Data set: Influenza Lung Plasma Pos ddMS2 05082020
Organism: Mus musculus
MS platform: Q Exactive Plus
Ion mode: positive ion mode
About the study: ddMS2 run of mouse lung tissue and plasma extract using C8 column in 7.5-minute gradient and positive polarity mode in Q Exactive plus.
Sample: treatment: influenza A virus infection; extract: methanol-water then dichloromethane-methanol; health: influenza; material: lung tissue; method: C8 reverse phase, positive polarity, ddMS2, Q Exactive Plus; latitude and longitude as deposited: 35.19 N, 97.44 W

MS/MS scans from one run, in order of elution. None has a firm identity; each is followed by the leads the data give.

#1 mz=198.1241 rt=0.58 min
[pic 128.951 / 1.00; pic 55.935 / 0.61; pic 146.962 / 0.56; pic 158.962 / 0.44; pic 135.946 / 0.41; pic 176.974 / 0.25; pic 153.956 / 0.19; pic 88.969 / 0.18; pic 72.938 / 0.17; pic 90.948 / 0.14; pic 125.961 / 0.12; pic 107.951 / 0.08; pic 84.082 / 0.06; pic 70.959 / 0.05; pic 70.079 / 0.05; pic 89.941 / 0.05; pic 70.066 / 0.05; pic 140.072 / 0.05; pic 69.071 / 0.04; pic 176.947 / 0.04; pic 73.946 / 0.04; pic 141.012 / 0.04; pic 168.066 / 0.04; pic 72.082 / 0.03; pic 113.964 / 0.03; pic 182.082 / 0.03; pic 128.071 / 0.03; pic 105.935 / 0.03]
Ion formula probably C9H16N3O2+. This scan alone may not settle the call. Much of the strong signal is not assigned to this ion.

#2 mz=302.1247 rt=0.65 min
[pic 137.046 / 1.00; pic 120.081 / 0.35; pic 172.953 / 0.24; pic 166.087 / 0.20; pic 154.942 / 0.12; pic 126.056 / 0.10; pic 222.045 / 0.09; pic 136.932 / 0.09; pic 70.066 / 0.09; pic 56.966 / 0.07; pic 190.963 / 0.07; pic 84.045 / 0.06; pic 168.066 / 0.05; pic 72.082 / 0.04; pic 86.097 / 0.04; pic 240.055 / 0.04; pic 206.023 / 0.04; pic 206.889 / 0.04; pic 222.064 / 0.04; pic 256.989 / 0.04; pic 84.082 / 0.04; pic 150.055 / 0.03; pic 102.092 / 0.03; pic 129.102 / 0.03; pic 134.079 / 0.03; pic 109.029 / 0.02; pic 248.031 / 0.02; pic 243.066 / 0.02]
Fragments with one fitting formula: 126.056 C6H8NO2+, 120.081 C8H10N+, 84.045 C4H6NO+, 70.066 C4H8N+. Ranked ion formulas (unconfirmed): C14H24NO2S2+ (score 0.22, explains 57%). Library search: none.

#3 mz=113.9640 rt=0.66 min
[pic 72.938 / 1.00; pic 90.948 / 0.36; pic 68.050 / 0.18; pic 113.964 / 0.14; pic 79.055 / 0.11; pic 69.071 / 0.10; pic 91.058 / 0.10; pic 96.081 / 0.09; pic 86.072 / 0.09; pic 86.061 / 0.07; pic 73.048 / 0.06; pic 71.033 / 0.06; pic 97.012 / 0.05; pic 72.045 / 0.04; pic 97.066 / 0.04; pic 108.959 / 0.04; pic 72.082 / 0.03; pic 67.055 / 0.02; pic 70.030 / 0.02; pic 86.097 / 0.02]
Likely iron adduct ion: FeC2H4NO+. (p = 0.97)

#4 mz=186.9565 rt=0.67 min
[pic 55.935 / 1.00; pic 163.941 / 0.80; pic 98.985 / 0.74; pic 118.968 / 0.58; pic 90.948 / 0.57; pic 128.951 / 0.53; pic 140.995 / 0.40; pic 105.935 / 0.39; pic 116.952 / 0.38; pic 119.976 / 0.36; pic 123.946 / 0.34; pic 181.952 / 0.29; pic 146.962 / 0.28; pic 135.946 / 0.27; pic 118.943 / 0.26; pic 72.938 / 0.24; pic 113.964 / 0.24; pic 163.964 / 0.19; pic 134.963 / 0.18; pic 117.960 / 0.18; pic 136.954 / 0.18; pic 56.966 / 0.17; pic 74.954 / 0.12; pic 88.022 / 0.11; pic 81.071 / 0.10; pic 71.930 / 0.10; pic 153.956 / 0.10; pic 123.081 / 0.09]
Likely inorganic or metal-containing ion. (p = 0.80)

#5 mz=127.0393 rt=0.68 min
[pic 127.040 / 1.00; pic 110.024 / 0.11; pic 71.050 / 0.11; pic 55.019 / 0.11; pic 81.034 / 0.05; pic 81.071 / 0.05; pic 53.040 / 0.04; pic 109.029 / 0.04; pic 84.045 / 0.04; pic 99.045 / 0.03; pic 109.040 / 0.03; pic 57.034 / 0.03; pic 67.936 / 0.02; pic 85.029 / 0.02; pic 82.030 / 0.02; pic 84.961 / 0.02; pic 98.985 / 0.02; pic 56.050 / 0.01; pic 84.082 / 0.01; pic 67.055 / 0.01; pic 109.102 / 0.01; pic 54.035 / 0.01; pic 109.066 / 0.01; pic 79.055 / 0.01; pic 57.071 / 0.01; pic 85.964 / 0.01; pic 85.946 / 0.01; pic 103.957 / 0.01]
The ion is C6H7O3+. (p = 0.99).
Annotated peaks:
  m/z 127.040 C6H7O3+ precursor
  m/z 109.029 C6H5O2+ loss of H2O
  m/z 99.045 C5H7O2+ loss of CO
  m/z 85.029 C4H5O2+ loss of C2H2O
  m/z 81.034 C5H5O+ loss of CH2O2
  m/z 71.050 C4H7O+ loss of C2O2
  m/z 57.034 C3H5O+ loss of C3H2O2
  m/z 55.019 C3H3O+ loss of C3H4O2
  m/z 53.040 C4H5+ loss of C2H2O3

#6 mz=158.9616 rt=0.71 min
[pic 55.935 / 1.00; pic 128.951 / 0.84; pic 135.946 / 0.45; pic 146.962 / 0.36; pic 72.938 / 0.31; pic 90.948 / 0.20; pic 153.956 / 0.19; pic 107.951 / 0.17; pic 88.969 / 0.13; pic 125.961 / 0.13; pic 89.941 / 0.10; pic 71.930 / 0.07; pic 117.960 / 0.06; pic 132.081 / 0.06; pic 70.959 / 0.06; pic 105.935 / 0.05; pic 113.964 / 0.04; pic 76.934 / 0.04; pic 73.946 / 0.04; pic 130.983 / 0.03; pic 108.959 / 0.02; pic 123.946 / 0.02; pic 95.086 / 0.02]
Likely inorganic or metal-containing ion. (p = 0.80)

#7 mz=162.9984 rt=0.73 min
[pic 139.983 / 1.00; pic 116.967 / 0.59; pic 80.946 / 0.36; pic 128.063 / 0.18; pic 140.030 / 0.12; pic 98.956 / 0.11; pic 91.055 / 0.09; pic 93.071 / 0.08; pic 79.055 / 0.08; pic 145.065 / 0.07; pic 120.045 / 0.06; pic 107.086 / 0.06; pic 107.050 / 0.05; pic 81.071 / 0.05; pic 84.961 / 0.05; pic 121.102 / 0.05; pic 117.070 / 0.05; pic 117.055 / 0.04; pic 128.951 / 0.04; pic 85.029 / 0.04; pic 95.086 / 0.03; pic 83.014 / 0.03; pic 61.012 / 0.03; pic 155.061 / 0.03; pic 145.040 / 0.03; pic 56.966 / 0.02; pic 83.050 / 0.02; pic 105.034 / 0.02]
Likely inorganic or metal-containing ion. This scan alone may not settle the call. (p = 0.78)

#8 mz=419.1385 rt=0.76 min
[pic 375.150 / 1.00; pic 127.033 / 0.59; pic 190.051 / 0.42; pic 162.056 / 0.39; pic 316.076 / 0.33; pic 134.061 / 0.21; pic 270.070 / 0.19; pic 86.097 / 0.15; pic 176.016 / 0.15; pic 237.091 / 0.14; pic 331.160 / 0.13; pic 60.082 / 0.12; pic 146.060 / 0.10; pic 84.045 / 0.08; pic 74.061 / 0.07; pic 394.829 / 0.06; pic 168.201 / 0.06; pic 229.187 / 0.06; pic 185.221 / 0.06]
Ranked ion formulas (unconfirmed): C19H23N4O5S+ (score 0.68, explains 88%). If right, neutral C19H22N4O5S, [M+H]+. Under C19H23N4O5S+: assigned ions: 375.150 C18H23N4O3S+, 331.160 C17H23N4OS+, 316.076 C15H14N3O3S+, 270.070 C14H12N3OS+, 190.051 C10H8NO3+, 162.056 C9H8NO2+, 146.060 C9H8NO+, 134.061 C8H8NO+, 127.033 C5H7N2S+, 86.097 C5H12N+, 84.045 C4H6NO+, 74.061 C3H8NO+, 60.082 C3H10N+. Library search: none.

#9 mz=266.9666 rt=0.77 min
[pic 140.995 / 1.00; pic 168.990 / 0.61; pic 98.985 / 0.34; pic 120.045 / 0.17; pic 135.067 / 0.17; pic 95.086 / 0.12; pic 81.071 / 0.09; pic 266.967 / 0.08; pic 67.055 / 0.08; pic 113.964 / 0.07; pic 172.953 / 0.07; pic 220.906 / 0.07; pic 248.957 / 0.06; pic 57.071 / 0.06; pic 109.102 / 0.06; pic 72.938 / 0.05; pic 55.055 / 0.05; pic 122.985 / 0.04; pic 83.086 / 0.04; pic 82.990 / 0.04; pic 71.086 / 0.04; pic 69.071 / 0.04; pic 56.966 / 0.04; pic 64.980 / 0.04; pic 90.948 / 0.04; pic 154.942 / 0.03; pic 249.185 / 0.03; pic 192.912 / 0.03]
[M+H]+ of C3H8O10P2; a weak lead is 2,3-Bisphosphoglyceric acid, O=C(O)C(COP(=O)(O)O)OP(=O)(O)O or something close to it. (p = 0.65).
Ranked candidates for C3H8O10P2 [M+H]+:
  0.43 2,3-Bisphosphoglyceric acid, O=C(O)C(COP(=O)(O)O)OP(=O)(O)O
  0.33 1,3-Bisphosphoglyceric acid, O=C(OP(=O)(O)O)C(O)COP(=O)(O)O
  0.08 phosphono 3-hydroxy-2-phosphonooxypropanoate, O=C(OP(=O)(O)O)C(CO)OP(=O)(O)O
  0.06 (1,2-dihydroxy-3-oxo-3-phosphonooxypropyl)phosphonic acid, O=C(OP(=O)(O)O)C(O)C(O)P(=O)(O)O
  0.10 not listed
Annotated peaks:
  m/z 266.967 C3H9O10P2+ precursor
  m/z 248.957 C3H7O9P2+ loss of H2O
  m/z 168.990 C3H6O6P+ loss of H3PO4
  m/z 140.995 C2H6O5P+
  m/z 122.985 C2H4O4P+
  m/z 98.985 H4O4P+
  m/z 82.990 H4O3P+

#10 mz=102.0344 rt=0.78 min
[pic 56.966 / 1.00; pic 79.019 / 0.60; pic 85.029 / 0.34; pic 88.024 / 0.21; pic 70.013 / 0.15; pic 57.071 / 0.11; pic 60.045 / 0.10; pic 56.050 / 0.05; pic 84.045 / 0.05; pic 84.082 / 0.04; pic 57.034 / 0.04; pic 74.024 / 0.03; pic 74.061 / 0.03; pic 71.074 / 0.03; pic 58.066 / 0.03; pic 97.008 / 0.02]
No formula scored well. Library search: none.

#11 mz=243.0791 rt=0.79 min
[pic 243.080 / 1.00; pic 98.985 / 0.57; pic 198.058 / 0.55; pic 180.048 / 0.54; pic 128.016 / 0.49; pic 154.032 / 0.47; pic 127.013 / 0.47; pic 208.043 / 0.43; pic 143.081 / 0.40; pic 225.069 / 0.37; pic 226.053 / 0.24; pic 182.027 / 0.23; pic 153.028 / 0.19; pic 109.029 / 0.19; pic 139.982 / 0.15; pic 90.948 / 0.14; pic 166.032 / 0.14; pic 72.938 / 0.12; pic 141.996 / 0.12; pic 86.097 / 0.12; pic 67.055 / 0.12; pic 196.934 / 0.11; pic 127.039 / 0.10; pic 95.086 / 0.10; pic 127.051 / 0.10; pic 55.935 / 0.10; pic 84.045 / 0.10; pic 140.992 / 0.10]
Likely iron adduct ion: FeC9H19N2O2+. (p = 0.82)

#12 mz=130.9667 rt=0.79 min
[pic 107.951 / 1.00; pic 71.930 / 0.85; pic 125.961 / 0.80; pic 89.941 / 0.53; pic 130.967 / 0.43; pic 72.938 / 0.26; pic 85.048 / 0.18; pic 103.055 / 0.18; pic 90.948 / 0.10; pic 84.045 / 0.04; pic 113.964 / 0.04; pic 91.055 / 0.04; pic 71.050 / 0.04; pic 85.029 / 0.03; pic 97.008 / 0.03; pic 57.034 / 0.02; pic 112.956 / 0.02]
Likely inorganic or metal-containing ion. (p = 0.80)

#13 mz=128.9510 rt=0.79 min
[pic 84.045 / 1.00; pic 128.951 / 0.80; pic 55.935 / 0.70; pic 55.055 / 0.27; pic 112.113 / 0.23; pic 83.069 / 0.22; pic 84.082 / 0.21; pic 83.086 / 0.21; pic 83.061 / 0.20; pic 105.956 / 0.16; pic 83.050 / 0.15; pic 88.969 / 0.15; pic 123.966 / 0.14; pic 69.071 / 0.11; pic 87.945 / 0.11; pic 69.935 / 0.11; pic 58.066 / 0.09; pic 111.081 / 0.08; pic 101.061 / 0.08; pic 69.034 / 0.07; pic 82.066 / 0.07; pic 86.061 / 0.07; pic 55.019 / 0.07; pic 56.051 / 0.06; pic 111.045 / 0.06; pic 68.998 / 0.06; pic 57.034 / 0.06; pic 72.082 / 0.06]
No formula scored well. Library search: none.

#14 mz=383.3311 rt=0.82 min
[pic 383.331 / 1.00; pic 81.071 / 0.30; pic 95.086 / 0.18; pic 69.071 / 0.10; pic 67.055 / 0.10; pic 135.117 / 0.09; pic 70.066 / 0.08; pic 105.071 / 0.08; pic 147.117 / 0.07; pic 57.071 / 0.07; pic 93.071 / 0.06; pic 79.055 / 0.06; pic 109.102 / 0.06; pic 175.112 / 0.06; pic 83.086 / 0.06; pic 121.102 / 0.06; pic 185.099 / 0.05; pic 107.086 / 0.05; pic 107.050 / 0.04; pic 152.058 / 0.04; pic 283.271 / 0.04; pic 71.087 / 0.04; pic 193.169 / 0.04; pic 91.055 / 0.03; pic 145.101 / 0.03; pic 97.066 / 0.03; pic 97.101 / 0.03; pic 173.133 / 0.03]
Fragments with one fitting formula: 173.133 C13H17+, 147.117 C11H15+, 135.117 C10H15+, 121.102 C9H13+, 109.102 C8H13+, 107.086 C8H11+, 107.050 C7H7O+, 105.071 C8H9+, 97.066 C6H9O+, 95.086 C7H11+, 93.071 C7H9+, 91.055 C7H7+, 83.086 C6H11+, 81.071 C6H9+, 79.055 C6H7+, 71.087 C5H11+, 70.066 C4H8N+, 69.071 C5H9+, 67.055 C5H7+, 57.071 C4H9+. No formula scored well. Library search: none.

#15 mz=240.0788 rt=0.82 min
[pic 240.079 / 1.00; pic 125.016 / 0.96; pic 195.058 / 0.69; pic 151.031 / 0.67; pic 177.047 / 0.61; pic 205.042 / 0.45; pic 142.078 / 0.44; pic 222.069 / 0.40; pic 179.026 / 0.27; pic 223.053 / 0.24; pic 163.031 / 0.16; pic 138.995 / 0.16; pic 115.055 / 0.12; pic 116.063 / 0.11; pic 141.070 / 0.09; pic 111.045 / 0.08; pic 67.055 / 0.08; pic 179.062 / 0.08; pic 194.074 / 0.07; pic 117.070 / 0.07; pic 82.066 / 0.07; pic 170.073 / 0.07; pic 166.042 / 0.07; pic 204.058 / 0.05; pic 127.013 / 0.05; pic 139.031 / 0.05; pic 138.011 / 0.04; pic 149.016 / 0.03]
[M+H]+ of C12H14ClNO2, probably Hydroxynorketamine, NC1(c2ccccc2Cl)CCCC(O)C1=O. Likely class: Benzene and substituted derivatives. (p = 0.72).
Ranked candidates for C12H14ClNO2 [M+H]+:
  0.72 Hydroxynorketamine, NC1(c2ccccc2Cl)CCCC(O)C1=O
  0.05 2-amino-2-(2-chlorophenyl)-5-hydroxycyclohexan-1-one, NC1(c2ccccc2Cl)CCC(O)CC1=O
  0.23 not listed
Annotated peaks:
  m/z 240.079 C12H15ClNO2+ precursor
  m/z 223.053 C12H12ClO2+ loss of NH3
  m/z 222.069 C12H13ClNO+ loss of H2O
  m/z 205.042 C12H10ClO+ loss of H2O + NH3
  m/z 204.058 C12H11ClN+ loss of 2 H2O
  m/z 195.058 C11H12ClO+ loss of CH3NO
  m/z 194.074 C11H13ClN+ loss of CH2O2
  m/z 179.062 C11H12Cl+ loss of CH3NO2
  m/z 179.026 C10H8ClO+ loss of C2H7NO
  m/z 177.047 C11H10Cl+ loss of CH5NO2
  m/z 170.073 C9H13ClN+ loss of C3H2O2
  m/z 166.042 C9H9ClN+ loss of C3H6O2
  m/z 163.031 C10H8Cl+ loss of C2H7NO2
  m/z 151.031 C9H8Cl+ loss of C3H7NO2
  m/z 142.078 C11H10+•
  m/z 141.070 C11H9+ loss of CH6ClNO2
  m/z 139.031 C8H8Cl+
  m/z 138.995 C7H4ClO+
  m/z 138.011 C7H5ClN+
  m/z 125.016 C7H6Cl+ chlorobenzyl
  m/z 117.070 C9H9+
  m/z 116.063 C9H8+•
  m/z 115.055 C9H7+
  m/z 111.045 C6H7O2+
  m/z 82.066 C5H8N+
  m/z 67.055 C5H7+
